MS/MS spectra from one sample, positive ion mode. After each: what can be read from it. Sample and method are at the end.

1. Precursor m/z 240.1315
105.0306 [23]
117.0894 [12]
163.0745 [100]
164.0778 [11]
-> Tentative formulas, best first: C11H18N3O3+ (score 0.13, explains 71%). Retention time: 3.4 min.

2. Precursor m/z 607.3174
166.0806 [39] <C4H12N3O4+>
168.1051 [10]
180.1024 [19] <C10H14NO2+>
261.1077 [13] <C10H17N2O6+>
291.1716 [28]
293.1867 [26]
303.1669 [12]
337.0986 [10] <C15H17N2O7+>
353.2283 [10]
365.1359 [34]
366.1408 [39]
367.1404 [18] <C19H19N4O4+>
369.2010 [31]
370.2014 [13]
387.2047 [100]
388.2069 [20]
410.2209 [10] <C27H28N3O+>
607.3085 [97] <precursor>
-> Best ion formula, uncertain: C33H43N4O7+. This scan alone may not settle the call. Estimated probability 0.72. Retention time: 3.4 min.

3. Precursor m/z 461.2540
135.0776 [6]
197.0945 [5] <C14H13O+>
211.1144 [6] <C8H19O6+>
253.1238 [5] <C17H17O2+>
281.1514 [7] <C19H21O2+>
283.1317 [8] <C18H19O3+>
361.2161 [7] <C25H29O2+>
379.2256 [15] <C25H31O3+ (loss of CH6O4)>
389.2095 [21] <C26H29O3+ (loss of H8O4)>
390.2147 [6]
407.2218 [38] <C26H31O4+ (loss of 3 H2O)>
408.2174 [17]
425.2355 [18]
426.2484 [9]
443.2408 [23] <C26H35O6+ (loss of H2O)>
444.2499 [6]
445.2402 [5]
461.2544 [100]
-> Best ion formula, uncertain: C26H37O7+. Estimated probability 0.80. Retention time: 3.4 min.

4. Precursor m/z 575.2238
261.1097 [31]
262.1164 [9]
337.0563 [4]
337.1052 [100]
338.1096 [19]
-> Best ion formula, uncertain: C31H36NaO9+. Estimated probability 0.60. Retention time: 3.4 min.

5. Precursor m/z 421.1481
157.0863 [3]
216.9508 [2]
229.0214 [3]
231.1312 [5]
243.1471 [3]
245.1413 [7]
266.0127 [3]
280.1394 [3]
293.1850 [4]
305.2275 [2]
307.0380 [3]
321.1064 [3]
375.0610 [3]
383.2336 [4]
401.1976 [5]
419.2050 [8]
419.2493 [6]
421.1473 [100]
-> Composition C19H26NaO9+; not identified further. This ion alone may not settle the call. Retention time: 3.3 min.

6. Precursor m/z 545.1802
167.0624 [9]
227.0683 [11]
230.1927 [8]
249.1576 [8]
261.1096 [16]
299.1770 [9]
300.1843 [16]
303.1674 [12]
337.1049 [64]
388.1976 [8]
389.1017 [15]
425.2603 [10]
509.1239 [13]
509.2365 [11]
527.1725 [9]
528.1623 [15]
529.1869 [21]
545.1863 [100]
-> Tentative formulas, best first: C23H33N2O11S+ (score 0.22, explains 76%). Retention time: 3.3 min.

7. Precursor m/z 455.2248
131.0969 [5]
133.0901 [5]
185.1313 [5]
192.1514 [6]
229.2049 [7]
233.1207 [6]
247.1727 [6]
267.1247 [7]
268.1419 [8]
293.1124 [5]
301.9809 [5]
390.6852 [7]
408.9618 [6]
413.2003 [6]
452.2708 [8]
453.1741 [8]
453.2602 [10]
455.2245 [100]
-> Composition C21H36NaO9+; not identified further. This ion alone may not settle the call. Retention time: 3.5 min.

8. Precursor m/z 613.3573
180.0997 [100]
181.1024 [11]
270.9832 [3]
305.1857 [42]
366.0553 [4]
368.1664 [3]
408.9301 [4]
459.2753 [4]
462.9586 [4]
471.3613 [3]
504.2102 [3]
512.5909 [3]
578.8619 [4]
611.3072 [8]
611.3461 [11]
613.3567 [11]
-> Best ion formula, uncertain: C33H49N4O7+. Estimated probability 0.70. Retention time: 3.4 min.

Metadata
Source: Homo sapiens
Mass spectrometer: maXis
Material: feces
Clinical group: healthy
Project: DrugMetabolism
Accession: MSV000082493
